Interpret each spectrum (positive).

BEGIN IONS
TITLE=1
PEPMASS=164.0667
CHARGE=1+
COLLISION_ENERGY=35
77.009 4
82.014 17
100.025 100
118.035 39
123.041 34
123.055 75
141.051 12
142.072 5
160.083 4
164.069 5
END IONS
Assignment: Probably not a sample metabolite as such: magnesium adduct ion, MgC6H10N3O+. It comes off at 5.9 min.

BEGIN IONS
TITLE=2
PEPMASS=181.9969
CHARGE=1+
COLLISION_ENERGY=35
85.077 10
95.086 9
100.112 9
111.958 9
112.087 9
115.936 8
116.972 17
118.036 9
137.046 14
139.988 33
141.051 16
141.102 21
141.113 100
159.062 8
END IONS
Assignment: Probably not a sample metabolite as such: nickel adduct ion, NiC4H9N2ONa+. The spectrum may be mixed. It comes off at 6.1 min.

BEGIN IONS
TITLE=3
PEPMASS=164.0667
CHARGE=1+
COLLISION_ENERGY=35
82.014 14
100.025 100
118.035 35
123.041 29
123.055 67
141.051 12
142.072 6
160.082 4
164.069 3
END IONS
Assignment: Probably not a sample metabolite as such: magnesium adduct ion, MgC6H10N3O+. It comes off at 6.3 min.

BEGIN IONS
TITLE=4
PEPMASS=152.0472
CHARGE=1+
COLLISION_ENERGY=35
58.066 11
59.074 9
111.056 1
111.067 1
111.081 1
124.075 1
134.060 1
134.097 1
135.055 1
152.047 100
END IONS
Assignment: Tentatively Caprolactam, OC1=NCCCCC1 (C6H11NO, [M+K]+). This ion alone may not settle the call. It comes off at 6.3 min.

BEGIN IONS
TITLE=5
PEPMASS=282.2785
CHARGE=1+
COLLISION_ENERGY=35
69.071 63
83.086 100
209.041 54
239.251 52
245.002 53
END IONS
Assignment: Assigned ions: 83.086 C6H11+, 69.071 C5H9+. Best ion formula, uncertain: C18H36NO+. It comes off at 6.1 min.

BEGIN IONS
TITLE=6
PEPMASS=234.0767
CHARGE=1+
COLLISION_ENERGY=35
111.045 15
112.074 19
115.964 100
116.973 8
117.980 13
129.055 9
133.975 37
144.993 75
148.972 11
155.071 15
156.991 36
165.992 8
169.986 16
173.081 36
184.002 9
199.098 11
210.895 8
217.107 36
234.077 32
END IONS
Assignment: Composition C7H17NNaO4S+; not identified further. This ion alone may not settle the call. Much of the strong signal is not assigned to this ion. It comes off at 6.2 min.

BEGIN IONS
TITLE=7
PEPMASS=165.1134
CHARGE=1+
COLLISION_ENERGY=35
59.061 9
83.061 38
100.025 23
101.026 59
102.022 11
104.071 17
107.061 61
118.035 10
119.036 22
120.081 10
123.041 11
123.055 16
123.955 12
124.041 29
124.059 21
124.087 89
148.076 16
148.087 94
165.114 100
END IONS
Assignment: Mass differences fit NH3 to 148.087. Best ion formula, uncertain: C8H13N4+. This spectrum alone may not be enough to confirm it. The spectrum may be mixed. It comes off at 6.2 min.

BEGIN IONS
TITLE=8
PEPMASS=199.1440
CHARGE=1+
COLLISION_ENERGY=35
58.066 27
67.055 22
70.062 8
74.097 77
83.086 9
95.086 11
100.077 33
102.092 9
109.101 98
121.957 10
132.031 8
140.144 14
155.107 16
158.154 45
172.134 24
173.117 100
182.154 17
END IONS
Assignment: Assigned ions: 172.134 C9H18NO2+, 109.101 C8H13+, 100.077 C5H10NO+, 74.097 C4H12N+, 67.055 C5H7+, 58.066 C3H8N+. Composition C10H19N2O2+; not identified further. The spectrum may be mixed. It comes off at 6.3 min.

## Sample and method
Run details: a blank or control run
MassIVE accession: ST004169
